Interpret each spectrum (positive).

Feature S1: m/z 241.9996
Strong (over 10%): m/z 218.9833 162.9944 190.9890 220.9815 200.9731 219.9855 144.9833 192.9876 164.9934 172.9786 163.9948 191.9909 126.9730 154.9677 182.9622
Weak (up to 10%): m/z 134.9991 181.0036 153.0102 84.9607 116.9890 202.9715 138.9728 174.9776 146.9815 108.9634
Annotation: Likely inorganic or metal-containing ion. This scan alone may not settle the call. Estimated probability 0.78. Eluted at 0.2 min.

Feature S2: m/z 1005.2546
Strong (over 10%): m/z 287.0549 [C15H11O6+] 843.1998 1005.2463 [C46H45N4O22+ (precursor)] 844.2054 288.0571
Weak (up to 10%): m/z 449.1060 845.2085 289.0638 [C5H13N4O10+]
Annotation: Ion formula probably C46H45N4O22+. This ion alone may not settle the call. Estimated probability 0.73. Eluted at 3.5 min.

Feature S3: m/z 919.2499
Strong (over 10%): m/z 287.0553 [C15H11O6+] 757.1979 [C36H37O18+ (loss of C6H10O5)] 919.2505 [C42H47O23+ (precursor)] 288.0588 449.1089 [C21H21O11+] 758.2009
Weak (up to 10%): m/z 759.2040
Annotation: [M]+ of C42H47O23; a weak lead is COc1cc(C=CC(=O)OCC2OC(Oc3cc4c(OC5OC(CO)C(O)C(O)C5O)cc(O)cc4[o+]c3-c3ccc(O)c(O)c3)C(OC3OCC(O)C(O)C3O)C(O)C2O)ccc1O or something close to it. Class: Flavonoids. Estimated probability 0.52. Eluted at 3.4 min.
Structure candidates for C42H47O23 [M]+, most likely first: COc1cc(C=CC(=O)OCC2OC(Oc3cc4c(OC5OC(CO)C(O)C(O)C5O)cc(O)cc4[o+]c3-c3ccc(O)c(O)c3)C(OC3OCC(O)C(O)C3O)C(O)C2O)ccc1O, p=0.14; COc1cc(C=CC(=O)OCC2OC(OCC3OC(Oc4cc5c(O)cc(O)cc5[o+]c4-c4ccc(O)c(O)c4)C(OCC4OC(O)C(O)C4O)C(O)C3O)C(O)C(O)C2O)ccc1O, p=0.08; Cyanidin 3-xylosyl(feruloylglucosyl)galactoside, COc1cc(C=CC(=O)OCC2OC(OCC3OC(Oc4cc5c(O)cc(O)cc5[o+]c4-c4ccc(O)c(O)c4)C(OC4OCC(O)C(O)C4O)C(O)C3O)C(O)C(O)C2O)ccc1O, p=0.07; something else, p=0.71

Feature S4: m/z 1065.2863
Strong (over 10%): m/z 287.0551 [C15H11O6+] 903.2343 [C45H43O20+ (loss of C6H10O5)] 1065.2864 [C51H53O25+ (precursor)] 288.0585 449.1083 [C21H21O11+] 904.2370
Weak (up to 10%): m/z 905.2405
Annotation: [M]+ of C51H53O25; a weak lead is O=C(C=Cc1ccc(O)cc1)OCC1OC(OC2C(Oc3cc4c(OC5OC(CO)C(O)C(O)C5O)cc(O)cc4[o+]c3-c3ccc(O)c(O)c3)OC(COC(=O)C=Cc3ccc(O)cc3)C(O)C2O)C(O)C(O)C1O or something close to it. Class: Flavonoids. Estimated probability 0.51. Eluted at 4.0 min.

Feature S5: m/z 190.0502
Strong (over 10%): m/z 162.0553 [C9H8NO2+ (loss of CO)] 144.0445 [C9H6NO+ (loss of CH2O2)] 116.0509
Weak (up to 10%): m/z 163.0617
Annotation: [M+H]+ of C10H7NO3, probably Kynurenic acid, O=C(O)c1cc(=O)c2ccccc2[nH]1. Class: Quinolines and derivatives. Estimated probability 0.80. Eluted at 1.4 min.
Structure candidates for C10H7NO3 [M+H]+, most likely first: Kynurenic acid, O=C(O)c1cc(=O)c2ccccc2[nH]1, p=0.80; 8-hydroxy-2-quinolinecarboxylic acid, O=C(O)c1ccc2cccc(O)c2n1, p=0.05; something else, p=0.15

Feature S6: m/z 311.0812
Strong (over 10%): m/z 156.0769 [C6H10N3O2+ (piece *Nc1cc(OC)nc(OC)n1)] 156.0118 [C6H6NO2S+ (piece *S(=O)(=O)c1ccc(N)cc1)] 108.0447 [C6H6NO+] 311.0810 [C12H15N4O4S+ (precursor)] 92.0501 [C6H6N+ (piece *c1ccc(N)cc1)] 245.1029 [C12H13N4O2+ (loss of H2O2S)]
Weak (up to 10%): m/z 154.0616 [C6H8N3O2+ (piece *Nc1cc(OC)nc(OC)n1)] 218.0228 [C6H8N3O4S+ (piece *S(=O)(=O)Nc1cc(OC)nc(OC)n1)] 155.0688 173.0585 157.0802
Annotation: [M+H]+ of C12H14N4O4S, probably Sulfadimethoxine, COc1cc(NS(=O)(=O)c2ccc(N)cc2)nc(OC)n1. Class: Benzene and substituted derivatives. Estimated probability 0.79. Eluted at 4.4 min.
Structure candidates for C12H14N4O4S [M+H]+, most likely first: Sulfadimethoxine, COc1cc(NS(=O)(=O)c2ccc(N)cc2)nc(OC)n1, p=0.79; sulphamoprine, COc1cc(OC)nc(NS(=O)(=O)c2ccc(N)cc2)n1, p=0.09; Sulfadoxine, COc1ncnc(NS(=O)(=O)c2ccc(N)cc2)c1OC, p=0.05; something else, p=0.07

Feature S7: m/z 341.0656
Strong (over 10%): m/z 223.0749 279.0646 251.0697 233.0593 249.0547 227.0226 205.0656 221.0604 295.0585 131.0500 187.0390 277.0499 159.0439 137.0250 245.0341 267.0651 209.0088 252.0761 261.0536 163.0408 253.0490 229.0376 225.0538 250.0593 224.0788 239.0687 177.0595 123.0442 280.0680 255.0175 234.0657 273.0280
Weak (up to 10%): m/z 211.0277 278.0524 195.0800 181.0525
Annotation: The ion is C18H13O7+. Eluted at 3.7 min.

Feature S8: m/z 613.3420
Strong (over 10%): m/z 613.3410 [C26H54NaO14+ (precursor)] 147.0444 [C9H7O2+]
Weak (up to 10%): m/z 287.0555 163.0378 303.0545 148.0466 309.0957 317.0625 119.0518
Annotation: [M+Na]+ of C26H54O14, probably HO-PEG13-OH, OCCOCCOCCOCCOCCOCCOCCOCCOCCOCCOCCOCCOCCO. Class: Organooxygen compounds. This ion alone may not settle the call. Estimated probability 0.76. Eluted at 3.9 min.

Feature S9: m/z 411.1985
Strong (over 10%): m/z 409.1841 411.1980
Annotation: Ion formula probably C19H32NaO8+. This scan alone may not settle the call. Eluted at 3.3 min.

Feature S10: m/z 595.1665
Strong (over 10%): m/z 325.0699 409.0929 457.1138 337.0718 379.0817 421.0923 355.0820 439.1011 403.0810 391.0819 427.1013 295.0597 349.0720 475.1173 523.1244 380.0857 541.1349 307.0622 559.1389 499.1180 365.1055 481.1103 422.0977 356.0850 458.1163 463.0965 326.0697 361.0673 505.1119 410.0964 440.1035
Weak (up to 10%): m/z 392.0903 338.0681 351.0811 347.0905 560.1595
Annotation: The ion is C27H31O15+. Eluted at 3.4 min.

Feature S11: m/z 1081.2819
Strong (over 10%): m/z 287.0551 [C15H11O6+] 919.2292 [C45H43O21+ (loss of C6H10O5)] 1081.2828 [C51H53O26+ (precursor)] 449.1078 [C21H21O11+] 288.0585 920.2330
Weak (up to 10%): m/z 921.2364
Annotation: [M]+ of C51H53O26; a weak lead is O=C(C=Cc1ccc(O)c(O)c1)OCC1OC(OC2C(Oc3cc4c(OC5OC(CO)C(O)C(O)C5O)cc(O)cc4[o+]c3-c3ccc(O)c(O)c3)OC(COC(=O)C=Cc3ccc(O)cc3)C(O)C2O)C(O)C(O)C1O or something close to it. Class: Flavonoids. Estimated probability 0.52. Eluted at 3.8 min.

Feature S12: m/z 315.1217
Strong (over 10%): m/z 149.0598 [C9H9O2+ (piece *CCOC(=O)c1ccccc1)] 105.0336 [C7H5O+ benzoyl] 150.0652 224.9865 208.9872
Weak (up to 10%): m/z 227.0015 194.9725
Annotation: [M+H]+ of C18H18O5, probably Diethylene glycol dibenzoate, O=C(OCCOCCOC(=O)c1ccccc1)c1ccccc1. This scan alone may not settle the call. Estimated probability 0.77. Eluted at 2.1 min.
Structure candidates for C18H18O5 [M+H]+, most likely first: Diethylene glycol dibenzoate, O=C(OCCOCCOC(=O)c1ccccc1)c1ccccc1, p=0.77; something else, p=0.23

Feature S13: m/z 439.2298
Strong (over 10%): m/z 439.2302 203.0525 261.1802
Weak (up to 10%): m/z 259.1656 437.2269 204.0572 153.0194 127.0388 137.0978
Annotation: C21H36NaO8+; most likely C21H36O8 as [M+Na]+. No structure assigned. Eluted at 4.3 min.

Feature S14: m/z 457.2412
Strong (over 10%): m/z 457.2404 [C21H38NaO9+ (precursor)] 147.0445 [C9H7O2+] 277.1784 [C15H26NaO3+ (loss of C6H12O6)]
Weak (up to 10%): m/z 389.1507 369.1890 [C17H30NaO7+ (loss of C4H8O2)] 385.1802 439.2264 371.1671 [C16H28NaO8+ (loss of C5H10O)] 371.1419 203.0527 [C6H12NaO6+] 455.2152 163.0403 [C9H7O3+]
Annotation: Ion formula probably C21H38NaO9+. Estimated probability 0.82. Eluted at 4.0 min.

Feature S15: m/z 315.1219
Strong (over 10%): m/z 149.0600 [C9H9O2+ (loss of C9H10O3)] 105.0333 [C7H5O+] 150.0640
Weak (up to 10%): m/z 163.0396 [C9H7O3+ (loss of C9H12O2)]
Annotation: Likely Diethylene glycol dibenzoate, O=C(OCCOCCOC(=O)c1ccccc1)c1ccccc1 or a close isomer (C18H18O5, [M+H]+). Estimated probability 0.89. Eluted at 0.9 min.
Structure candidates for C18H18O5 [M+H]+, most likely first: Diethylene glycol dibenzoate, O=C(OCCOCCOC(=O)c1ccccc1)c1ccccc1, p=0.44; something else, p=0.56

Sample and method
Source given for the study: food metagenome
Instrument: maXis
Sample: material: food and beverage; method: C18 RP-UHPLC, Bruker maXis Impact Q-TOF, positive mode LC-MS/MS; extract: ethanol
Data set: Global Foodomics dataset 3500
Tags: food
Repository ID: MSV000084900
